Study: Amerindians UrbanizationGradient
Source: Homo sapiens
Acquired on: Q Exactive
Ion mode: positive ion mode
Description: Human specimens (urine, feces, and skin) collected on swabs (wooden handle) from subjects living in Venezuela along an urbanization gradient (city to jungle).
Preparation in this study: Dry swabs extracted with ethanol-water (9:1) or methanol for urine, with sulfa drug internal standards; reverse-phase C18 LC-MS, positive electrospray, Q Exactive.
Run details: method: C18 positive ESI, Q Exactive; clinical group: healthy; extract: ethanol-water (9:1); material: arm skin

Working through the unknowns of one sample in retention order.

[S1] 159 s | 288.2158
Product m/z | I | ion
81.0700 | 8378 | C6H9+
102.0914 | 5434 | 
109.0650 | 4724 | C7H9O+
123.1167 | 9999 | C9H15+
143.0945 | 6323 | 
202.1070 | 8647 | C9H16NO4+ (loss of C6H14)
207.1381 | 8847 | C13H19O2+ (loss of C2H11NO2)
209.1174 | 5380 | 
225.1489 | 8774 | C13H21O3+ (loss of C2H9NO)
253.1435 | 7631 | 
Interpretation: Ion formula probably C15H30NO4+.

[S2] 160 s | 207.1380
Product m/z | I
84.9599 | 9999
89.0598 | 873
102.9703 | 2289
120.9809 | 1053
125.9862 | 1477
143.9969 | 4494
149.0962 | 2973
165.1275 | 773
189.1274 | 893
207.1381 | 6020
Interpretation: The ion is C13H19O2+. Some main peaks are unassigned, so the spectrum may be mixed.

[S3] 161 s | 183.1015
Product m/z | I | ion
95.0492 | 6205 | C6H7O+ (loss of C4H8O2)
113.9637 | 9999 | 
123.0441 | 7699 | C7H7O2+ (loss of C3H8O)
123.0804 | 5839 | C8H11O+ (loss of C2H4O2)
125.0597 | 3200 | C7H9O2+ (loss of C3H6O)
131.9742 | 4860 | 
137.0961 | 2622 | C9H13O+ (loss of CH2O2)
155.0704 | 2304 | C8H11O3+ (loss of C2H4)
159.9693 | 2280 | 
165.0912 | 3298 | C10H13O2+ (loss of H2O)
Interpretation: Ion C10H15O3+, likely [M+H]+ of C10H14O3; structure open.
